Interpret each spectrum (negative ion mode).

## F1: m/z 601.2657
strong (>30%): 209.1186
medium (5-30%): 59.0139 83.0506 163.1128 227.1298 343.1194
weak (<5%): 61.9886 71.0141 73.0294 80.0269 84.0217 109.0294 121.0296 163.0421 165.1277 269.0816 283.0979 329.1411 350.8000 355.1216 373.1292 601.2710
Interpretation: Ion formula probably C32H41O11-. CE 27.5.
Peak assignments: 601.2710 = C32H41O11- precursor | 343.1194 = C19H19O6- | 227.1298 = C12H19O4- | 209.1186 = C12H17O3- | 163.1128 = C11H15O- | 83.0506 = C5H7O- | 59.0139 = C2H3O2-

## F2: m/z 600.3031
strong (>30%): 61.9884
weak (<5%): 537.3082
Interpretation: Ion formula probably C29H46NO12-. CE 27.5.

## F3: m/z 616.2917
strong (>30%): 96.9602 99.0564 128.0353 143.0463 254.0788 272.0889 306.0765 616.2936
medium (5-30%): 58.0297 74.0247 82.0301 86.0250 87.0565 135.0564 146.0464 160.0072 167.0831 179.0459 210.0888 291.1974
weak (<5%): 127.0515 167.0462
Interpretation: Ion formula probably C28H46N3O10S-. CE 27.5.
Peak assignments: 616.2936 = C28H46N3O10S- precursor | 291.1974 = C18H27O3- | 272.0889 = C10H14N3O6- | 254.0788 = C10H12N3O5- | 210.0888 = C9H12N3O3- | 179.0459 = C8H7N2O3- | 167.0831 = C8H11N2O2- | 167.0462 = C7H7N2O3- | 160.0072 = C5H6NO3S- | 146.0464 = C5H8NO4- | 143.0463 = C5H7N2O3- | 135.0564 = C7H7N2O- | 128.0353 = C5H6NO3- | 127.0515 = C5H7N2O2- | 99.0564 = C4H7N2O- | 96.9602 = HO4S- | 87.0565 = C3H7N2O- | 86.0250 = C3H4NO2- | 82.0301 = C4H4NO- | 74.0247 = C2H4NO2- | 58.0297 = C2H4NO-

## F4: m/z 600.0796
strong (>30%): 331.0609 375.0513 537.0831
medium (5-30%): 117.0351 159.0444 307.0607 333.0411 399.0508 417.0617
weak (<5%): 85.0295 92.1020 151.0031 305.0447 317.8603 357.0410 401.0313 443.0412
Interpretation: Tentative formulas, best first: C30H18NO13- (90% of fragment height). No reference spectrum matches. CE 27.5.

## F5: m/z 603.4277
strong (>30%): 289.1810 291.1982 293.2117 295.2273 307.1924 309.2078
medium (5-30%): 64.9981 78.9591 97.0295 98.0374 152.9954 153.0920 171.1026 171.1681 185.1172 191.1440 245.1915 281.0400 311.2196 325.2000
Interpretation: Ion formula probably C36H59O7-. CE 27.5.
Peak assignments: 309.2078 = C18H29O4- | 307.1924 = C18H27O4- | 295.2273 = C18H31O3- | 293.2117 = C18H29O3- | 289.1810 = C18H25O3- | 245.1915 = C17H25O- | 191.1440 = C13H19O- | 171.1026 = C9H15O3- | 153.0920 = C9H13O2- | 97.0295 = C5H5O2-

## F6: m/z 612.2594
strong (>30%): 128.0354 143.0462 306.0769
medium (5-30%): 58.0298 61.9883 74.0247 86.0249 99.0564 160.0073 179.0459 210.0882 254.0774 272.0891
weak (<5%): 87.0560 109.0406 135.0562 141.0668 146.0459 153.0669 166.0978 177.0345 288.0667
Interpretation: Small ions: 143.0462 C5H7N2O3-, 128.0354 C5H6NO3-, 99.0564 C4H7N2O-, 86.0249 C3H4NO2-, 74.0247 C2H4NO2-, 58.0298 C2H4NO-. No confident formula. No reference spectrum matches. CE 27.5.

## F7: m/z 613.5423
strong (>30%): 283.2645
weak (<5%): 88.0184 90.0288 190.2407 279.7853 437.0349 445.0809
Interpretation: Ion formula probably C37H73O6-. CE 27.5.
Peak assignments: 283.2645 = C18H35O2-

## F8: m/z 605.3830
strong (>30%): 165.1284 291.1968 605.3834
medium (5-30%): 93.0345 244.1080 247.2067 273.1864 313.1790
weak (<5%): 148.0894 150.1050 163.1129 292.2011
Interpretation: Tentative formulas, best first: C31H58O9P- (98% of fragment height). The first would be C31H59O9P as [M-H]-. Under C31H58O9P-: fragments: 313.1790 C13H30O6P-, 291.1968 C18H27O3-, 273.1864 C18H25O2-, 247.2067 C17H27O-, 165.1284 C11H17O-, 93.0345 C6H5O-. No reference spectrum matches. CE 27.5.

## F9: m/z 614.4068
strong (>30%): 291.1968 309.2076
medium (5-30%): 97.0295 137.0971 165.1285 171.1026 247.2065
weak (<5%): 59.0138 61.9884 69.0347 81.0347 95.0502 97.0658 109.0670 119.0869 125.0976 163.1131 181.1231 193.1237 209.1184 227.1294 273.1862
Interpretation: Tentative formulas, best first: C36H56NO7- (98% of fragment height). The first would be C36H57NO7 as [M-H]-. Under C36H56NO7-: peaks explained: 309.2076 C18H29O4-, 291.1968 C18H27O3-, 247.2065 C17H27O-, 227.1294 C12H19O4-, 171.1026 C9H15O3-, 165.1285 C11H17O-, 137.0971 C9H13O-, 97.0295 C5H5O2-. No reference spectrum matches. CE 27.5.

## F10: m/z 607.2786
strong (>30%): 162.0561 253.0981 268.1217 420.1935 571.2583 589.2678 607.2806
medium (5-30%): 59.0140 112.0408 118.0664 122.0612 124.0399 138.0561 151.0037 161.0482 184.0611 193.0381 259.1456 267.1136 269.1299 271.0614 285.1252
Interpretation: Precursor loses H2O to 589.2678, 2 H2O to 571.2583. Small ions: 138.0561 C7H8NO2-, 122.0612 C7H8NO-, 118.0664 C8H8N-, 112.0408 C5H6NO2-, 59.0140 C2H3O2-. No confident formula. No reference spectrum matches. CE 27.5.

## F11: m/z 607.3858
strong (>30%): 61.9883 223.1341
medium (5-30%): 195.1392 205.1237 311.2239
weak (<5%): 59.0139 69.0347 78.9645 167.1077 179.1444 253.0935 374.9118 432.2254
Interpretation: Tentative formulas, best first: C35H51N4O5- (91% of fragment height). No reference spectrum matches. CE 27.5.

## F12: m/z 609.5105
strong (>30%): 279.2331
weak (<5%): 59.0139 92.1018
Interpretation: Ion formula probably C37H69O6-. CE 27.5.
Peak assignments: 279.2331 = C18H31O2- | 59.0139 = C2H3O2-

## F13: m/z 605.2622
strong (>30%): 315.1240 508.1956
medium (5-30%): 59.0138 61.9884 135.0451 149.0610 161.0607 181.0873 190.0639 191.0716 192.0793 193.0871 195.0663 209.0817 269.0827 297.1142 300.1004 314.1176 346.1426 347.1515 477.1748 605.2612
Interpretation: Small ions: 59.0138 C2H3O2-. Tentative formulas, best first: C31H41O12- (92% of fragment height). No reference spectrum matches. CE 27.5.

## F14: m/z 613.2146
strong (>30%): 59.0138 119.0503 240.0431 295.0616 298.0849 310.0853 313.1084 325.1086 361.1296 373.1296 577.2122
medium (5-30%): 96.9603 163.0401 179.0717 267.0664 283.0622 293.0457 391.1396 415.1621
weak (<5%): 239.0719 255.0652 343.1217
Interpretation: Tentative formulas, best first: C28H37O15- (97% of fragment height). The first would be C28H38O15 as [M-H]-. Under C28H37O15-: peaks explained: 415.1621 C19H27O10-, 391.1396 C20H23O8-, 373.1296 C20H21O7-, 361.1296 C19H21O7-, 325.1086 C19H17O5-, 313.1084 C18H17O5-, 295.0616 C17H11O5-, 293.0457 C17H9O5-, 283.0622 C16H11O5-, 267.0664 C16H11O4-, 239.0719 C15H11O3-, 179.0717 C10H11O3-, 163.0401 C9H7O3-, 119.0503 C8H7O-, 59.0138 C2H3O2-. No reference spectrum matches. CE 27.5.

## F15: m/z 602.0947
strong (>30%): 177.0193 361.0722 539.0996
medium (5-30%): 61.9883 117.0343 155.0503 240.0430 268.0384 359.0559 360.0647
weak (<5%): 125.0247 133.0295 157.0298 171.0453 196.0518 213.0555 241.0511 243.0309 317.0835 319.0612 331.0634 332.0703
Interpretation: Tentative formulas, best first: C30H20NO13- (98% of fragment height). Under C30H20NO13-: fragments: 361.0722 C21H13O6-, 359.0559 C21H11O6-, 177.0193 C9H5O4-, 155.0503 C11H7O-, 117.0343 C8H5O-. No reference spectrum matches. CE 27.5.

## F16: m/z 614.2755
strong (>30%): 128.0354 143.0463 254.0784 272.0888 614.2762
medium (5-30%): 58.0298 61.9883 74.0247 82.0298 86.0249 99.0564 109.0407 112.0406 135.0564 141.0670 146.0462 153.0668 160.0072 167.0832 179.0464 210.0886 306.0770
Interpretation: C28H44N3O10S-; most likely C28H45N3O10S as [M-H]-. No structure assigned. Likely class: Carboxylic acids and derivatives. CE 27.5.
Peak assignments: 614.2762 = C28H44N3O10S- precursor | 272.0888 = C10H14N3O6- | 254.0784 = C10H12N3O5- | 210.0886 = C9H12N3O3- | 179.0464 = C8H7N2O3- | 167.0832 = C8H11N2O2- | 160.0072 = C5H6NO3S- | 153.0668 = C7H9N2O2- | 146.0462 = C5H8NO4- | 143.0463 = C5H7N2O3- | 141.0670 = C6H9N2O2- | 135.0564 = C7H7N2O- | 128.0354 = C5H6NO3- | 112.0406 = C5H6NO2- | 109.0407 = C5H5N2O- | 99.0564 = C4H7N2O- | 86.0249 = C3H4NO2- | 82.0298 = C4H4NO- | 74.0247 = C2H4NO2- | 58.0298 = C2H4NO-

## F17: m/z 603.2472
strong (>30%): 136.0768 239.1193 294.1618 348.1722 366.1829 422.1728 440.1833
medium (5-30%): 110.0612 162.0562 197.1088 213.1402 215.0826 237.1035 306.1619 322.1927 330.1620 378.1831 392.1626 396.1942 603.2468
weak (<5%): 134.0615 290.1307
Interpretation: Small ions: 136.0768 C8H10NO-, 110.0612 C6H8NO-. No confident formula. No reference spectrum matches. CE 27.5.

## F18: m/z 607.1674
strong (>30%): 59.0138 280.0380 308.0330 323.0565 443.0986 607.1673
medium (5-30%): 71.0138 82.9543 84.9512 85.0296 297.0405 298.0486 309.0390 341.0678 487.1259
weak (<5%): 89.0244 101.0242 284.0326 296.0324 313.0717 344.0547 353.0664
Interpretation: [M-H]- of C28H32O15; a weak lead is Diosmetin 8-C-(2''-rhamnosylglucoside), COc1ccc(-c2cc(=O)c3c(O)cc(O)c(C4OC(CO)C(O)C(O)C4OC4OC(C)C(O)C(O)C4O)c3o2)cc1O or something close to it. CE 27.5.
Peak assignments: 607.1673 = C28H31O15- precursor | 487.1259 = C24H23O11- loss of C4H8O4 | 443.0986 = C22H19O10- loss of C6H12O5 | 341.0678 = C18H13O7- | 323.0565 = C18H11O6- | 298.0486 = C16H10O6-• | 297.0405 = C16H9O6- | 89.0244 = C3H5O3- | 85.0296 = C4H5O2- | 71.0138 = C3H3O2- | 59.0138 = C2H3O2-
Candidates for C28H32O15 [M-H]-, with the chance of each: COc1cc(-c2cc(=O)c3c(O)c(C4OC(CO)C(O)C(O)C4OC4OC(C)C(O)C(O)C4O)c(O)cc3o2)ccc1O (6%) | 2''-O-rhamnosylscoparin, COc1cc(-c2cc(=O)c3c(O)cc(O)c(C4OC(CO)C(O)C(O)C4OC4OC(C)C(O)C(O)C4O)c3o2)ccc1O (6%) | Diosmetin 8-C-(2''-rhamnosylglucoside), COc1ccc(-c2cc(=O)c3c(O)cc(O)c(C4OC(CO)C(O)C(O)C4OC4OC(C)C(O)C(O)C4O)c3o2)cc1O (5%) | something else (83%)

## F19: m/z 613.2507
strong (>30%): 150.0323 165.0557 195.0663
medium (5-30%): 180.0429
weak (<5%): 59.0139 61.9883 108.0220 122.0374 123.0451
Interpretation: Ion formula probably C29H41O14-. CE 27.5.
Peak assignments: 195.0663 = C10H11O4- | 180.0429 = C9H8O4-• | 165.0557 = C9H9O3- | 150.0323 = C8H6O3-•

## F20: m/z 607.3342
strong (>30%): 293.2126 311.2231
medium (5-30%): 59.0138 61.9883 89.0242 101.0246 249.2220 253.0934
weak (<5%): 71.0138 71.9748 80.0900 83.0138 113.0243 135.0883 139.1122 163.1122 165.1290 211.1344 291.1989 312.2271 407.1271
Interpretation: Small ions: 101.0246 C4H5O3-, 89.0242 C3H5O3-, 59.0138 C2H3O2-. Tentative formulas, best first: C30H47N4O9- (94% of fragment height). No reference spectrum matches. CE 27.5.

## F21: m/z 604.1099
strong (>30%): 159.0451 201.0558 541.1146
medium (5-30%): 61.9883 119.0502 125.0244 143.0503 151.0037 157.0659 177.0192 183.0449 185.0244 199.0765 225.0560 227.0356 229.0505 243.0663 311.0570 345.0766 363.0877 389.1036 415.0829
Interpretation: Tentative formulas, best first: C30H22NO13- (100% of fragment height). Under C30H22NO13-: peaks explained: 415.0829 C24H15O7-, 389.1036 C23H17O6-, 363.0877 C21H15O6-, 345.0766 C21H13O5-, 311.0570 C17H11O6-, 243.0663 C14H11O4-, 229.0505 C13H9O4-, 227.0356 C13H7O4-, 225.0560 C14H9O3-, 201.0558 C12H9O3-, 199.0765 C13H11O2-, 183.0449 C12H7O2-, 177.0192 C9H5O4-, 159.0451 C10H7O2-, 157.0659 C11H9O-, 143.0503 C10H7O-, 125.0244 C6H5O3-, 119.0502 C8H7O-. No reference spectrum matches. CE 27.5.

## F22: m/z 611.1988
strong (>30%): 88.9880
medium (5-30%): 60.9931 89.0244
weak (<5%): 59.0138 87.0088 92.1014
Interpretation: C28H35O15-; most likely C28H36O15 as [M-H]-. No structure assigned. CE 27.5.
Peak assignments: 89.0244 = C3H5O3- | 88.9880 = C2HO4- | 60.9931 = CHO3-

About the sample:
Organism listed for the study: Cycas revoluta
Acquired on: Q Exactive
Title: Reference metabolome of Cycas revoluta, several tissues, redundant spectra removed
